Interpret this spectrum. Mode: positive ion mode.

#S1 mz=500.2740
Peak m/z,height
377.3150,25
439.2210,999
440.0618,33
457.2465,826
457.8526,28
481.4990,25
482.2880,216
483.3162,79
Ion formula C23H44NNaO7P+; adduct and structure open. This scan alone may not settle the call. Retention 7.1 min.

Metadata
Instrument: LTQ Velos ETD
Method: LC-MS/MS lipidomics, positive mode
Run type: pooled QC
Title: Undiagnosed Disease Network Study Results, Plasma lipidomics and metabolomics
